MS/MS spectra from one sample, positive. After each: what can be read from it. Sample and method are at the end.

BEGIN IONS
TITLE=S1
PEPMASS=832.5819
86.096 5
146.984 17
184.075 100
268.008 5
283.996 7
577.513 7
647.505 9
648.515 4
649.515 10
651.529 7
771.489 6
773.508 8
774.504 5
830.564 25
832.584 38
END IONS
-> Best ion formula, uncertain: C46H84NNaO8P+. This scan alone may not settle the call. tR 698 s.

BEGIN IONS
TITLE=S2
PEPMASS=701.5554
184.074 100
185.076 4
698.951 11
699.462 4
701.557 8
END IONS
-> Best ion formula, uncertain: C39H78N2O6P+. This scan alone may not settle the call. tR 716 s.
Peak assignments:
- 701.557 C39H78N2O6P+ (precursor)
- 184.074 C5H15NO4P+

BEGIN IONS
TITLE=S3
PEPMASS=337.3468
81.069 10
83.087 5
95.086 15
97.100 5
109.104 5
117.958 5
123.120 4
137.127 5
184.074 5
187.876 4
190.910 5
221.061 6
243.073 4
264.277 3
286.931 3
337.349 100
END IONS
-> Low-mass fragments fit 95.086 C7H11+, 81.069 C6H9+. No formula scored well. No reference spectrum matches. tR 710 s.

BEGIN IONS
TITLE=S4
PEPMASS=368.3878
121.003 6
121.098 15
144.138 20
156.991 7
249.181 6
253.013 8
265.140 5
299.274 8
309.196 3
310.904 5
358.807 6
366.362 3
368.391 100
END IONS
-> The ion is C24H50NO+. This scan alone may not settle the call. tR 734 s.

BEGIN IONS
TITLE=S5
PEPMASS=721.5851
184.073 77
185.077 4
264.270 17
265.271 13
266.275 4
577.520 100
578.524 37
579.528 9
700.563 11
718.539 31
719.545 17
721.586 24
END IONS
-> Likely formula C39H81N2O7P ([M+H]+, ion C39H82N2O7P+). This scan alone may not settle the call. tR 728 s.
Peak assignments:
- 721.586 C39H82N2O7P+ (precursor)
- 577.520 C37H69O4+ (loss of C2H13N2O3P)
- 264.270 C18H34N+
- 184.073 C5H15NO4P+

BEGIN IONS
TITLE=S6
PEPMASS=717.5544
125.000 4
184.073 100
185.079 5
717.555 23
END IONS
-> Best ion formula, uncertain: C39H78N2O7P+. tR 666 s.
Peak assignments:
- 717.555 C39H78N2O7P+ (precursor)
- 184.073 C5H15NO4P+
- 125.000 C2H6O4P+

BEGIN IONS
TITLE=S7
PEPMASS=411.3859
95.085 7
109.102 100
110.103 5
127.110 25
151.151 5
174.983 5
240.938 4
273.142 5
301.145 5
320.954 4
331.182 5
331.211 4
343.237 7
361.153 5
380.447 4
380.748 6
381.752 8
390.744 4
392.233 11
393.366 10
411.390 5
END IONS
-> Best ion formula, uncertain: C26H51O3+. This scan alone may not settle the call. tR 681 s.
Peak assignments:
- 109.102 C8H13+
- 95.085 C7H11+
Possible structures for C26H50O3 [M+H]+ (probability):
- 4-(oxolan-2-yl)butan-2-yl octadecanoate, CCCCCCCCCCCCCCCCCC(=O)OC(C)CCC1CCCO1, p=21%
- 6-(oxiran-2-yl)hexyl octadecanoate, CCCCCCCCCCCCCCCCCC(=O)OCCCCCCC1CO1, p=3%
- something else, p=76%

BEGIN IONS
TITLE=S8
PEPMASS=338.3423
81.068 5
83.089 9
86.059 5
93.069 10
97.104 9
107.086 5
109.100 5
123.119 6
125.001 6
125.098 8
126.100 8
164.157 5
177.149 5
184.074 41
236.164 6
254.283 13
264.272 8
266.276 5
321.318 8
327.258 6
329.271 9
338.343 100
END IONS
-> Mass differences fit NH3 to 321.318. Low-mass fragments fit 107.086 C8H11+. No formula scored well. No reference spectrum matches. tR 677 s.

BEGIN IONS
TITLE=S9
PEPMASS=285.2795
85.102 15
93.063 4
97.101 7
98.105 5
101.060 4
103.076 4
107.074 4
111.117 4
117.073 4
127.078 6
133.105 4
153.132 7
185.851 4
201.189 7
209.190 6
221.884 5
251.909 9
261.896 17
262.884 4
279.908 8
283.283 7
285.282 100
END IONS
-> Low-mass fragments fit 111.117 C8H15+, 103.076 C5H11O2+, 97.101 C7H13+, 85.102 C6H13+. No formula scored well. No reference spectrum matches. tR 660 s.

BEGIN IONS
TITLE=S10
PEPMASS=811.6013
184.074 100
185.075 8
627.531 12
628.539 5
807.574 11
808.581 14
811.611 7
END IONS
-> Probably PC 38:4, C46H84NO8P, as [M+H]+. What was isolated is the M+1 isotope of that ion. tR 665 s.

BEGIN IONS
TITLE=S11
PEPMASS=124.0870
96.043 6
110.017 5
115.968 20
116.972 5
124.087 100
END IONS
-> Best ion formula, uncertain: C6H10N3+. tR 690 s.

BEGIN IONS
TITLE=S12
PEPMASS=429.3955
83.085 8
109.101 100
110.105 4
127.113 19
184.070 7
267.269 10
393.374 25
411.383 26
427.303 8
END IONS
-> Best ion formula, uncertain: C26H53O4+. This scan alone may not settle the call. tR 681 s.
Peak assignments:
- 411.383 C26H51O3+ (loss of H2O)
- 393.374 C26H49O2+ (loss of 2 H2O)
- 267.269 C18H35O+ (loss of C8H18O3)
- 127.113 C8H15O+
- 109.101 C8H13+

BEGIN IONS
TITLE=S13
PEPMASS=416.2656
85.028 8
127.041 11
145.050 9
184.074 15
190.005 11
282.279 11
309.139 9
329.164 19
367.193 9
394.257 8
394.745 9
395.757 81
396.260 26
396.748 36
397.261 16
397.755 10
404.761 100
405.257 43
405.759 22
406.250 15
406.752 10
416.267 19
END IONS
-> Mass differences fit HF to 396.260. Low-mass fragments fit 85.028 C4H5O2+. No formula scored well. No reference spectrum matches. tR 696 s.

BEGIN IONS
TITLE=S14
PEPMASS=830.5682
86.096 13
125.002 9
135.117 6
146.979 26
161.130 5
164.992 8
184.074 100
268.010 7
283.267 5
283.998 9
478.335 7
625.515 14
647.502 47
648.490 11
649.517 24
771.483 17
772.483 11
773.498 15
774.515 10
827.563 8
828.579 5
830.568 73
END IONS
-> Likely formula C48H80NO8P ([M+H]+, ion C48H81NO8P+). Class: Glycerophospholipids. tR 703 s.
Peak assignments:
- 830.568 C48H81NO8P+ (precursor)
- 773.498 C44H72NO8P+•
- 478.335 C31H44NO3+
- 283.998 C10H7NO7P+
- 184.074 C5H15NO4P+
- 135.117 C10H15+
- 86.096 C5H12N+

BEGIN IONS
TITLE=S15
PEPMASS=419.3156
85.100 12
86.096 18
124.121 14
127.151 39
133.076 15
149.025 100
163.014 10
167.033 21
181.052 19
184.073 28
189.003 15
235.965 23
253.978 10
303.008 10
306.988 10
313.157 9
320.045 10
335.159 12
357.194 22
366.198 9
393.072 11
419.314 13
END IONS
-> Low-mass fragments fit 133.076 C8H9N2+, 86.096 C5H12N+, 85.100 C6H13+. No formula scored well. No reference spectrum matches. tR 723 s.

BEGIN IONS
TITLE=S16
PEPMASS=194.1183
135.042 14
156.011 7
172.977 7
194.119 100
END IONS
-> Best ion formula, uncertain: C11H16NO2+. This scan alone may not settle the call. tR 707 s.

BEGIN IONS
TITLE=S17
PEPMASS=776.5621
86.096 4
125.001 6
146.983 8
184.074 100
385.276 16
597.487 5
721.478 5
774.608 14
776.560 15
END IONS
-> Best ion formula, uncertain: C45H79NO7P+. Class: Glycerophospholipids. tR 714 s.
Peak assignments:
- 776.560 C45H79NO7P+ (precursor)
- 385.276 C25H37O3+
- 184.074 C5H15NO4P+
- 125.001 C2H6O4P+
- 86.096 C5H12N+

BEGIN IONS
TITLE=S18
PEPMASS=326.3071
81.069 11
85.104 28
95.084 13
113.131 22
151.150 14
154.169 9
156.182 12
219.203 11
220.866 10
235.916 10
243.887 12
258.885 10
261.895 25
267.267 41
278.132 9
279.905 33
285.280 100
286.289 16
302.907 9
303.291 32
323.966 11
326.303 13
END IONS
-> Best ion formula, uncertain: C20H40NO2+. This scan alone may not settle the call. tR 662 s.

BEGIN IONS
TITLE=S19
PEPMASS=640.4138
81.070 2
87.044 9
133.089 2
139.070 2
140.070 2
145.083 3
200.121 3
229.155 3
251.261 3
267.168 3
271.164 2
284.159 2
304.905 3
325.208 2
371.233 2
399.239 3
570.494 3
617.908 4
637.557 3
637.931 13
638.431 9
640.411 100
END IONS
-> Low-mass fragments fit 87.044 C4H7O2+, 81.070 C6H9+. No formula scored well. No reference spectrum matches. tR 669 s.

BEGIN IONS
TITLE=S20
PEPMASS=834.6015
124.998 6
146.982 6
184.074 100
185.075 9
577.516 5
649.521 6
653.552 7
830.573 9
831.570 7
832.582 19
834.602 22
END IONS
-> Likely formula C48H84NO8P ([M+H]+, ion C48H85NO8P+). Class: Glycerophospholipids. This scan alone may not settle the call. tR 719 s.
Peak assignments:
- 834.602 C48H85NO8P+ (precursor)
- 184.074 C5H15NO4P+

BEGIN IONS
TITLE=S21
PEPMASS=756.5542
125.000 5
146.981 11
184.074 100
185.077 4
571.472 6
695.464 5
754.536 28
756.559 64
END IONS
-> Likely formula C42H78NO8P ([M+H]+, ion C42H79NO8P+). Class: Glycerophospholipids. tR 694 s.
Peak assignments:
- 756.559 C42H79NO8P+ (precursor)
- 571.472 C37H63O4+ (loss of C5H16NO4P)
- 184.074 C5H15NO4P+
- 125.000 C2H6O4P+

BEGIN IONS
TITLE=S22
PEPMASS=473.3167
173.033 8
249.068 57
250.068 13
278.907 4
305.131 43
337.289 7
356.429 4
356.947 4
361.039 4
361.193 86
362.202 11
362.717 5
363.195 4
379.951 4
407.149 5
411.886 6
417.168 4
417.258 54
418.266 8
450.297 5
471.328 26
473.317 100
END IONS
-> Likely formula C29H45O3P ([M+H]+, ion C29H46O3P+). Class: Benzene and substituted derivatives. tR 686 s.
Peak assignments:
- 473.317 C29H46O3P+ (precursor)
- 417.258 C25H38O3P+ (loss of C4H8)
- 362.202 C21H31O3P+•
- 361.193 C21H30O3P+ (loss of C8H16)
- 305.131 C17H22O3P+ (loss of C12H24)
- 249.068 C13H14O3P+
Possible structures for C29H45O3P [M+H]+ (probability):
- CC(C)(C)c1ccc(OP(C)(=O)Oc2ccc(C(C)(C)C)cc2C(C)(C)C)c(C(C)(C)C)c1, p=25%
- bis(2,4-ditert-butylphenyl) methyl phosphite, COP(Oc1ccc(C(C)(C)C)cc1C(C)(C)C)Oc1ccc(C(C)(C)C)cc1C(C)(C)C, p=14%
- Cc1cc(C(C)(C)C)c(OP(O)Oc2ccc(C(C)(C)C)cc2C(C)(C)C)c(C(C)(C)C)c1, p=11%
- something else, p=50%

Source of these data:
Source: Mus musculus
Instrument: Bruker impact HD (Q-TOF)
Study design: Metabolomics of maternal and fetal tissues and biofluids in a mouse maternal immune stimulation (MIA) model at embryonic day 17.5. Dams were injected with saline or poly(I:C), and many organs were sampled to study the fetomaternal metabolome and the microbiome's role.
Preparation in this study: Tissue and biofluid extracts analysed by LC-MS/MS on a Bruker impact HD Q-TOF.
Time: embryonic day 17.5
Material: fetal intestine
Treatment: poly(I:C) (maternal immune stimulation)
Dataset: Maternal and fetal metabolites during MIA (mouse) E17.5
